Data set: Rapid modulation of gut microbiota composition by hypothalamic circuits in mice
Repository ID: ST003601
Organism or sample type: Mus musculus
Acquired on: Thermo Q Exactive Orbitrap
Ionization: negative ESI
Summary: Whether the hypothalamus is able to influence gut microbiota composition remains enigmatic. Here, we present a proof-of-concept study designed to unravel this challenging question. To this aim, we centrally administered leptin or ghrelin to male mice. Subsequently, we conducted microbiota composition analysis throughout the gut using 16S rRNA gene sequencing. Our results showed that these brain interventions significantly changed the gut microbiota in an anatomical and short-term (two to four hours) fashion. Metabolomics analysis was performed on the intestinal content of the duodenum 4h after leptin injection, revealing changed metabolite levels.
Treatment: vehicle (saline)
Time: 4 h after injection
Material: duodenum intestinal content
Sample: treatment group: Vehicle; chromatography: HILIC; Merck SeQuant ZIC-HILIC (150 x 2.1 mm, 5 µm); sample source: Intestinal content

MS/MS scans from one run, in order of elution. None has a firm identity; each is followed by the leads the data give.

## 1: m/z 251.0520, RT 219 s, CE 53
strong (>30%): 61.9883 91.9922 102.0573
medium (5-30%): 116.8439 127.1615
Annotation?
Tentative composition C7H11N2O8-.

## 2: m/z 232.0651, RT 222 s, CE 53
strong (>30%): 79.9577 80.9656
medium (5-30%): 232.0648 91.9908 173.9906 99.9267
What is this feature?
Ranked ion formulas (unconfirmed): C9H14NO4S- (78% of fragment height). The first would be C9H15NO4S as [M-H]-. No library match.

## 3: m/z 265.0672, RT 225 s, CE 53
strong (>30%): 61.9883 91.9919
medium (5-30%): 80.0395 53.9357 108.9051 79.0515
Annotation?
Tentative composition C8H13N2O8-. This scan alone may not settle the call. Estimated probability 0.87.

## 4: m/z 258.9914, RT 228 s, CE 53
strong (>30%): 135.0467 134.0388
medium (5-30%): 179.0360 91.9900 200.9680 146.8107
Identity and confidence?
Ion formula C9H7O7S-; adduct and structure open. This scan alone may not settle the call. Some main peaks are unassigned, so the spectrum may be mixed.

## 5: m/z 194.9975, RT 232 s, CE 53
strong (>30%): 80.9658 [HO3S-] 59.0138 [C2H3O2-]
medium (5-30%): 71.0142 [C3H3O2-] 79.9579 91.9910 194.9982 [C5H7O6S- (precursor)] 89.0252 [C3H5O3-] 143.9246 132.8886
What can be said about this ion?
Likely formula C5H8O6S ([M-H]-, ion C5H7O6S-). Estimated probability 0.76. The spectrum may be mixed.

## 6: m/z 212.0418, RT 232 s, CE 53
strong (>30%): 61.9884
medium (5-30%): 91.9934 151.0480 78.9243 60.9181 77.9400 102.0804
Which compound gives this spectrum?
Ranked ion formulas (unconfirmed): C6H14NO3S2- (49% of fragment height). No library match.

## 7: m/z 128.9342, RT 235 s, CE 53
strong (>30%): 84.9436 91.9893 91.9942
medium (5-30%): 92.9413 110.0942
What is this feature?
Likely inorganic or metal-containing ion. This scan alone may not settle the call. Estimated probability 0.77. The spectrum may be mixed.

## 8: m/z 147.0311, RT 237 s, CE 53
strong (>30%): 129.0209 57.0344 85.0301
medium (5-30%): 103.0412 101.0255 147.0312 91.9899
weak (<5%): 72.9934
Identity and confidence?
Precursor loses H2O to 129.0209, CO2 to 103.0412, CH2O2 to 101.0255. Low-mass fragments fit 85.0301 C4H5O2-, 57.0344 C3H5O-. No formula scored well. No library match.

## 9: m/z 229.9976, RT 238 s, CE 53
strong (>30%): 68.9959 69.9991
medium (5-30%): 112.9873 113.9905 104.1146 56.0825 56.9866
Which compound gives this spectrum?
Tentative composition C4H3F6O4-. What was isolated is the M+1 isotope of that ion. Estimated probability 0.85.

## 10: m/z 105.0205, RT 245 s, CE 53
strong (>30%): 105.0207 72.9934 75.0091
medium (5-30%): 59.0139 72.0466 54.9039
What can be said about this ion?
Precursor loses CH2O to 75.0091, CH4O to 72.9934, CH2O2 to 59.0139. Low-mass fragments fit 75.0091 C2H3O3-, 72.9934 C2HO3-, 59.0139 C2H3O2-. No formula scored well. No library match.

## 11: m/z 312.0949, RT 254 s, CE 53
strong (>30%): 134.0486 [C7H6N2O-•] 107.0379 [C6H5NO-•]
medium (5-30%): 92.0266 [C6H4O-•] 91.9924 294.9147 128.1458 171.9396 250.1823 257.8538 216.1852
Which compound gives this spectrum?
Tentatively Adenosine, Nc1ncnc2c1ncn2C1OC(CO)C(O)C1O or a related isomer (C10H13N5O4, [M+HCOO]-). This scan alone may not settle the call. Estimated probability 0.63.
Ranked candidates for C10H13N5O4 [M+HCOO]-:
  Adenosine, Nc1ncnc2c1ncn2C1OC(CO)C(O)C1O 0.44
  5-[(6-aminopurin-9-yl)methyl]oxolane-2,3,4-triol, Nc1ncnc2c1ncn2CC1OC(O)C(O)C1O 0.03
  other 0.53

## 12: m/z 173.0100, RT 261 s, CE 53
strong (>30%): 71.0140 [C3H3O2-] 142.9997 [C5H3O5- (loss of CH2O)] 124.9896 96.9941 [C4HO3- (loss of C2H4O3)] 99.0100 173.0099 [C6H5O6- (precursor)] 93.0465
medium (5-30%): 55.0188 [C3H3O-] 87.0569 66.0070
Which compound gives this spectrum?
Tentatively Dehydroascorbic acid, O=C1OC(C(O)CO)C(=O)C1=O or a related isomer (C6H6O6, [M-H]-). Estimated probability 0.51.
Ranked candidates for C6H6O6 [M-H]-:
  Dehydroascorbic acid, O=C1OC(C(O)CO)C(=O)C1=O 0.22
  other 0.78

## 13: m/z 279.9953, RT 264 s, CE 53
strong (>30%): 79.9578 120.0469 200.0030 [C7H6NO4S- (loss of CH4O2S)] 92.0513 [C6H6N-]
medium (5-30%): 91.9941 279.9968 [C8H10NO6S2- (precursor)] 63.9627 91.9876 61.9886 116.8982
Which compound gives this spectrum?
Tentative composition C8H10NO6S2-. Estimated probability 0.84.

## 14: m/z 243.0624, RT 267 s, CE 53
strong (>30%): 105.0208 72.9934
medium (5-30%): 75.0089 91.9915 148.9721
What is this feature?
Likely formula C9H12N2O6 ([M-H]-, ion C9H11N2O6-).

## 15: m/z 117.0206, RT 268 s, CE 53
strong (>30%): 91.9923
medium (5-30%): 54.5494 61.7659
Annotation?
Tentative composition C5HN4-. Another ion of the same compound would help confirm this. Some main peaks are unassigned, so the spectrum may be mixed.

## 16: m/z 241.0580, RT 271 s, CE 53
strong (>30%): 105.0205 [C4HN4-] 91.9910 92.0263 [C4H2N3-]
medium (5-30%): 72.9935 [C2HO3-] 75.0091 [C2H3O3-] 222.7640 152.8389 56.9606 50.9233
Identity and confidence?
Tentative composition C8H9N4O5-. Another ion of the same compound would help confirm this. Estimated probability 0.85.
